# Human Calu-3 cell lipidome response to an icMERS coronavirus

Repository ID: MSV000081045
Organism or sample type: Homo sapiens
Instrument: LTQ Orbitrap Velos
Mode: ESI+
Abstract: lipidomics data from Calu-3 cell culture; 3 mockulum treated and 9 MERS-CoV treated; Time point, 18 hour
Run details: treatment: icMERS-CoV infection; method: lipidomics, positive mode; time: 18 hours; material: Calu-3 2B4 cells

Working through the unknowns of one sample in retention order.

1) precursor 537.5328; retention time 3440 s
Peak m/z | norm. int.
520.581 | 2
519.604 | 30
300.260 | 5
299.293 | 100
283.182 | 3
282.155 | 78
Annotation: Ion formula probably C34H69N2O2+. Much of the strong signal is not assigned to this ion.

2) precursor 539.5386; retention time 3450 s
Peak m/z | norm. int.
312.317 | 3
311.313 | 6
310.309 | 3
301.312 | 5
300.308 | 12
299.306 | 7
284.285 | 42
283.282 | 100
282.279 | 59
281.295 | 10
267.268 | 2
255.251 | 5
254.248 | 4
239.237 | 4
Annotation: Ion formula probably C34H69N2O2+. The selected precursor is its M+2 isotope peak.

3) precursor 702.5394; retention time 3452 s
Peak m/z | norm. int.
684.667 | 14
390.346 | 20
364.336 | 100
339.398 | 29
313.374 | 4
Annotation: Ion formula C39H77NO7P+; adduct and structure open. A better scan would help confirm this.

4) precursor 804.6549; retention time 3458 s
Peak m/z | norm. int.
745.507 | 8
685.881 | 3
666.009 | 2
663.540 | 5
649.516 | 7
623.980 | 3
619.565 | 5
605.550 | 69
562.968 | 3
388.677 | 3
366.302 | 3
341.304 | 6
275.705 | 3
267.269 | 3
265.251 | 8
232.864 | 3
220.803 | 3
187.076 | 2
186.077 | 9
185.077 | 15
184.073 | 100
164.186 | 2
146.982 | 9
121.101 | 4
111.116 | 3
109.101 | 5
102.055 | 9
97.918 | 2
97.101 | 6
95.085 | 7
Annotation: By mass alone: 109.101 C8H13+, 102.055 C4H8NO2+, 97.101 C7H13+, 95.085 C7H11+.

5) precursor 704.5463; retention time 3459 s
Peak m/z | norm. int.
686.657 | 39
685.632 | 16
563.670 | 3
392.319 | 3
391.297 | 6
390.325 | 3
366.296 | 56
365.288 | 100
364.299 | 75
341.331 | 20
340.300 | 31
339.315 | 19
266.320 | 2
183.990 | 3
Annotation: Ion formula probably C39H77NO7P+. The selected precursor is its M+2 isotope peak.

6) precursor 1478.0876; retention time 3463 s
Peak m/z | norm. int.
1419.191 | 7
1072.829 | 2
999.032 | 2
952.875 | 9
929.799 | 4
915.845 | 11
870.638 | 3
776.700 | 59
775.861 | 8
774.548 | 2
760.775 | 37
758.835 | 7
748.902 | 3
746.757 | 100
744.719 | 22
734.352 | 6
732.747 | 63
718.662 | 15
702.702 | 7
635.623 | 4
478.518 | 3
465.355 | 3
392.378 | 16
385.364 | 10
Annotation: Ion formula probably C82H156N2NaO14P2+. This ion alone may not settle the call. Much of the strong signal is not assigned to this ion.

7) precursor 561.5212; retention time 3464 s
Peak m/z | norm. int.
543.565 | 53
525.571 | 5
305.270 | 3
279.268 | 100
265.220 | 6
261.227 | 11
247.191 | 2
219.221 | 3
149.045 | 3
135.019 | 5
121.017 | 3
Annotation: Ion C37H69O3+, likely [M+H]+ of C37H68O3; structure open. A better scan would help confirm this.
Fragment ions: 279.268 = C19H35O+

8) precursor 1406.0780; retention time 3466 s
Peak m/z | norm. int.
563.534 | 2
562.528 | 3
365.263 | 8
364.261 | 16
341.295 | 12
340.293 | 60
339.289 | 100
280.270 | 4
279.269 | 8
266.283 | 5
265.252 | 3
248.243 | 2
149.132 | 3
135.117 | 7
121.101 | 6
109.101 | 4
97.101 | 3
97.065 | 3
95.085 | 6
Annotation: By mass alone: 135.117 C10H15+, 121.101 C9H13+, 95.085 C7H11+.
